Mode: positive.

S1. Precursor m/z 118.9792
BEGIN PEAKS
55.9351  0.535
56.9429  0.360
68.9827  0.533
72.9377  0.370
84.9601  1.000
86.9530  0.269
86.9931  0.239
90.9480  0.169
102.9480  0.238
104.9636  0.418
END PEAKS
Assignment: Reads as inorganic or metal-containing ion. Confidence 0.80. Elutes at 5.4 min.

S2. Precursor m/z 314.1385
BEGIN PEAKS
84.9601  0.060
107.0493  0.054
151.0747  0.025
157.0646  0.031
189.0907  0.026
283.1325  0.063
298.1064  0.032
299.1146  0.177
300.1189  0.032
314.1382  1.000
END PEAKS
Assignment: Likely formula C18H19NO4 ([M+H]+, ion C18H20NO4+). Confidence 0.75. Elutes at 5.5 min.
Peak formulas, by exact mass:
- 314.1382 = C18H20NO4+ (precursor)
- 299.1146 = C17H17NO4+•
- 189.0907 = C12H13O2+
- 157.0646 = C11H9O+
- 151.0747 = C9H11O2+
- 107.0493 = C7H7O+

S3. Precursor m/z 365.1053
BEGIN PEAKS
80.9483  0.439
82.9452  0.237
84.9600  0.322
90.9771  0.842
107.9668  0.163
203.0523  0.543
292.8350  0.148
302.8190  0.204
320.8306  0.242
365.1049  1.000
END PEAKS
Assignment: Ion formula probably C12H22NaO11+. Some main peaks are unassigned, so the spectrum may be mixed. Elutes at 5.5 min.

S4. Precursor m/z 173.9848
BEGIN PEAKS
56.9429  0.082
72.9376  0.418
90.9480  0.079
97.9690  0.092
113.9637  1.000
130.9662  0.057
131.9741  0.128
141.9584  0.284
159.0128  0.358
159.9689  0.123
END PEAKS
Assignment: Reads as inorganic or metal-containing ion. Confidence 0.80. Elutes at 5.5 min.

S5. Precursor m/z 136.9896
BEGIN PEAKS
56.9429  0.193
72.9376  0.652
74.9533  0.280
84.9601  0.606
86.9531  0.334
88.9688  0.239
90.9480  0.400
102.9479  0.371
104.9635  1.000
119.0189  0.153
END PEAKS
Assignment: Reads as inorganic or metal-containing ion. Confidence 0.80. Elutes at 5.5 min.

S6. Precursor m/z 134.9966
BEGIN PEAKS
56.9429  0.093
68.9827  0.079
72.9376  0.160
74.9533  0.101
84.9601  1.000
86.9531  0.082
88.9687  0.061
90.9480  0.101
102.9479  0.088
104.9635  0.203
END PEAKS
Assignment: Reads as inorganic or metal-containing ion. Confidence 0.80. Elutes at 5.5 min.

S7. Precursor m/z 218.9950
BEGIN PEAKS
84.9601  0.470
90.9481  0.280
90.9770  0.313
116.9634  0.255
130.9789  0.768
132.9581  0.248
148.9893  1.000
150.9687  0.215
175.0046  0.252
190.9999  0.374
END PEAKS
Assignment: Likely iron adduct ion: FeC6H11O5+. Confidence 0.94. Elutes at 5.5 min.

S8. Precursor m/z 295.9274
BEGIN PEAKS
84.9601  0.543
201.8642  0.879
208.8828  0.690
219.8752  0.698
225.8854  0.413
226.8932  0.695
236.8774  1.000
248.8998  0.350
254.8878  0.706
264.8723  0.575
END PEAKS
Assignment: Reads as inorganic or metal-containing ion. Confidence 0.80. Elutes at 5.5 min.

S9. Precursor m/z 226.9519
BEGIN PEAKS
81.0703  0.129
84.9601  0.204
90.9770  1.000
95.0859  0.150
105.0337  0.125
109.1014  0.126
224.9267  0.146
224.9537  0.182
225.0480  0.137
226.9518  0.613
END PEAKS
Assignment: Not annotated. Elutes at 5.5 min.

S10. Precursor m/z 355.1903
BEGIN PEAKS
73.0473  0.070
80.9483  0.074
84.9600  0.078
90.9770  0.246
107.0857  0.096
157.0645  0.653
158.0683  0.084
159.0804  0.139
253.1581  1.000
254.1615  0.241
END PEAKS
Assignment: Ion formula probably C22H27O4+. This spectrum alone may not be enough to confirm it. Confidence 0.62. Elutes at 5.5 min.
Peak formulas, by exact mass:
- 253.1581 = C18H21O+
- 159.0804 = C11H11O+
- 157.0645 = C11H9O+
- 107.0857 = C8H11+

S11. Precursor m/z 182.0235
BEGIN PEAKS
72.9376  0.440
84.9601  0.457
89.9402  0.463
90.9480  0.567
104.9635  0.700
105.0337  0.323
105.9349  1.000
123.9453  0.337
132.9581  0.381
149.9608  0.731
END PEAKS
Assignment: Reads as inorganic or metal-containing ion. Confidence 0.80. Elutes at 5.5 min.

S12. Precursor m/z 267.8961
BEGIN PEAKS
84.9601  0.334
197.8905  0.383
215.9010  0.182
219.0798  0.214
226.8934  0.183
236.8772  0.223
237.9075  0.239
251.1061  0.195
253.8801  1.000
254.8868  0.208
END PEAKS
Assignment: Reads as inorganic or metal-containing ion. Confidence 0.80. Elutes at 5.5 min.

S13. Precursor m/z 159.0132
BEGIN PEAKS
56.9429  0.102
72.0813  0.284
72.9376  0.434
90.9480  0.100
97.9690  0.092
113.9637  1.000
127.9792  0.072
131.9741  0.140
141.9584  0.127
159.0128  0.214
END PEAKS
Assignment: Reads as inorganic or metal-containing ion. Confidence 0.80. Elutes at 5.6 min.

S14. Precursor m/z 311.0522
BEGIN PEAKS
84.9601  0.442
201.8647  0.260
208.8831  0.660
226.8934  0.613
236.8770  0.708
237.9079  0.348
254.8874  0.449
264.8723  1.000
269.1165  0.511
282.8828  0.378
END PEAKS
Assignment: Reads as inorganic or metal-containing ion. Confidence 0.80. Elutes at 5.6 min.

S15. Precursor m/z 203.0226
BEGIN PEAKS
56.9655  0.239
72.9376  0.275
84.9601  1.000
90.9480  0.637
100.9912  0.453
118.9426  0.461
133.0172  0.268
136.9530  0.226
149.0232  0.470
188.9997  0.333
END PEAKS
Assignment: Likely calcium adduct ion: CaC7H10NO2Na+. Confidence 0.62. Elutes at 5.6 min.

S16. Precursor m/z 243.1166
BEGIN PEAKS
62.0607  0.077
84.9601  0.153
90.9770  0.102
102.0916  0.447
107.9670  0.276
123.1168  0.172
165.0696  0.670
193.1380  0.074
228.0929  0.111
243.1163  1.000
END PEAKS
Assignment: [M+H-H2O]+ of C19H16O; best candidate, uncertain: Triphenylmethanol, OC(c1ccccc1)(c1ccccc1)c1ccccc1. Elutes at 5.6 min.

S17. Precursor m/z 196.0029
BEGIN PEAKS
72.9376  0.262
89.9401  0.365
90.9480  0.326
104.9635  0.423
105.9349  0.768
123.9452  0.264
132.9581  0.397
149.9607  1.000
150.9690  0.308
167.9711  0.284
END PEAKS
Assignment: Reads as inorganic or metal-containing ion. Confidence 0.80. Elutes at 5.6 min.

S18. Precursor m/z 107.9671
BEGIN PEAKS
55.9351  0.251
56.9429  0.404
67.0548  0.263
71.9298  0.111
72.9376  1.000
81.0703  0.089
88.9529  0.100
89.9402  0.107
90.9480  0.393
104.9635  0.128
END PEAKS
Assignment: Reads as inorganic or metal-containing ion. Confidence 0.80. Elutes at 5.6 min.

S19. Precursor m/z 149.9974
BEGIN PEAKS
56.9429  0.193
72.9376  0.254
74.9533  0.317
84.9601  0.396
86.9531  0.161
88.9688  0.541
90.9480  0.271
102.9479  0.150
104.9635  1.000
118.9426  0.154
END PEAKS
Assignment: Reads as inorganic or metal-containing ion. Confidence 0.80. Elutes at 5.6 min.

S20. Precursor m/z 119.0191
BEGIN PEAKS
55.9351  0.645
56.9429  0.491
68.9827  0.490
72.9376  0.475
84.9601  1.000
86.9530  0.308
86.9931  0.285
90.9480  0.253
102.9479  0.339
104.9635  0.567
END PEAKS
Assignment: Reads as inorganic or metal-containing ion. Confidence 0.80. Elutes at 5.6 min.

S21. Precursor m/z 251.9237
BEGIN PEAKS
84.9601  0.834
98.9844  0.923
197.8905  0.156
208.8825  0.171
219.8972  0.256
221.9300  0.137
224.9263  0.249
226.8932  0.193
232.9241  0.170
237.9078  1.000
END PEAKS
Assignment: Reads as inorganic or metal-containing ion. Confidence 0.80. Elutes at 5.6 min.

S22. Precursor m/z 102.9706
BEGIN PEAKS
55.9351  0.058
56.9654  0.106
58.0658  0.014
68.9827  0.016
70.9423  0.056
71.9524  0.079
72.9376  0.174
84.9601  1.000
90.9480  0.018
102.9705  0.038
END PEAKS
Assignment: Reads as inorganic or metal-containing ion. Confidence 0.80. Elutes at 5.6 min.

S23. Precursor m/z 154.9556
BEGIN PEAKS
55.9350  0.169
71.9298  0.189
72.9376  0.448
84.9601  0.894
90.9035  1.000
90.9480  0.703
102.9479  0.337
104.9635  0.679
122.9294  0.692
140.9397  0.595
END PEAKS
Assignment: Reads as inorganic or metal-containing ion. Confidence 0.80. Elutes at 5.6 min.

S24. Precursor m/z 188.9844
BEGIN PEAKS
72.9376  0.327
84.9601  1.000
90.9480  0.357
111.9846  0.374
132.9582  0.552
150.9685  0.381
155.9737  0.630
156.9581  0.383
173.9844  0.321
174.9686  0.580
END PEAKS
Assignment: Reads as inorganic or metal-containing ion. Confidence 0.80. Elutes at 5.6 min.

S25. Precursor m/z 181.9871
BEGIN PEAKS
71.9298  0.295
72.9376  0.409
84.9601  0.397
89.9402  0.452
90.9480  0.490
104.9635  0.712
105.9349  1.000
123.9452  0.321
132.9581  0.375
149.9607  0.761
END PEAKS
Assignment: Reads as inorganic or metal-containing ion. Confidence 0.80. Elutes at 5.6 min.

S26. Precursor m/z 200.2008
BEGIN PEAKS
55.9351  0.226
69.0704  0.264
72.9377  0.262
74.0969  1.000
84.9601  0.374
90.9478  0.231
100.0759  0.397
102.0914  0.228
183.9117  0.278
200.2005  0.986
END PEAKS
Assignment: Likely formula C12H25NO ([M+H]+, ion C12H26NO+). Confidence 0.72. Elutes at 5.6 min.
Chance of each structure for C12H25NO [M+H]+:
- 0.13 Dodecanamide, CCCCCCCCCCCC(N)=O
- 0.87 not listed
Peak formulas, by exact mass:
- 200.2005 = C12H26NO+ (precursor)
- 102.0914 = C5H12NO+ loss of C7H14
- 100.0759 = C5H10NO+
- 74.0969 = C4H12N+
- 69.0704 = C5H9+

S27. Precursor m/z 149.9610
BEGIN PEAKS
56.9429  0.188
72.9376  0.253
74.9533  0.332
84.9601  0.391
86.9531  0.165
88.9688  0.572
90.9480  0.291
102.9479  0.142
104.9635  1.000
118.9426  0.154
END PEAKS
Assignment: Reads as inorganic or metal-containing ion. Confidence 0.80. Elutes at 5.6 min.

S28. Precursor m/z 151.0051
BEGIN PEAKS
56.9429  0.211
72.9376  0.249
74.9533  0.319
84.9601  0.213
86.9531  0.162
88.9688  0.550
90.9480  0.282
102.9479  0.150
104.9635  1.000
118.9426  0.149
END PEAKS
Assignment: Reads as inorganic or metal-containing ion. Confidence 0.80. Elutes at 5.6 min.

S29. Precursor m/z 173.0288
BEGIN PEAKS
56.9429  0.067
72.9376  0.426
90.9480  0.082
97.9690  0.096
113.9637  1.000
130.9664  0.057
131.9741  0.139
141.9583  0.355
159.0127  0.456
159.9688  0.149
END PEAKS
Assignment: Reads as inorganic or metal-containing ion. Confidence 0.80. Elutes at 5.6 min.

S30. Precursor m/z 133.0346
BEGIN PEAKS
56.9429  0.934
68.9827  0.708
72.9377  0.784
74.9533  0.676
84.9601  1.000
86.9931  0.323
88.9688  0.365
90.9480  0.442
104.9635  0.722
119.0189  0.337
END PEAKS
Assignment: Losses from the precursor: C2H6O to 86.9931. Elutes at 5.6 min.

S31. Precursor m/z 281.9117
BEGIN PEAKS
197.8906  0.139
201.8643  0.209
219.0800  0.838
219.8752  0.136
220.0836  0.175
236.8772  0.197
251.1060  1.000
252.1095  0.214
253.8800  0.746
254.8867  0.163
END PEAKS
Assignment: Reads as inorganic or metal-containing ion. Confidence 0.80. Elutes at 5.6 min.

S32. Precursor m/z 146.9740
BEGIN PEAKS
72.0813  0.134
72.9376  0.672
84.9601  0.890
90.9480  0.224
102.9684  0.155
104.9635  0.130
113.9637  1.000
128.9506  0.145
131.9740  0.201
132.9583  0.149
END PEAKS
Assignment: Reads as inorganic or metal-containing ion. Confidence 0.80. Elutes at 5.6 min.

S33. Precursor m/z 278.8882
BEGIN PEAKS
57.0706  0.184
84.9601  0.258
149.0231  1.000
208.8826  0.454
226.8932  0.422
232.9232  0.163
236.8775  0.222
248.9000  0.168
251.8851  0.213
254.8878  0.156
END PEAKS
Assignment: Reads as inorganic or metal-containing ion. Confidence 0.80. Elutes at 5.7 min.

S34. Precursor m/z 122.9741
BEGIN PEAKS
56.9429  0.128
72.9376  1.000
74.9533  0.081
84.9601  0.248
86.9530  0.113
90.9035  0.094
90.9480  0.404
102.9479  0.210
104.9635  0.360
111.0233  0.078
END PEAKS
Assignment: Reads as inorganic or metal-containing ion. Confidence 0.80. Elutes at 5.7 min.

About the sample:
Sample origin: Nelumbo nucifera
MS platform: Q Exactive
Study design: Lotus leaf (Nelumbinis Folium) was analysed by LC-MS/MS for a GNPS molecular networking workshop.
Run details: material: leaf; method: Q Exactive
Project: Workshop molecular network
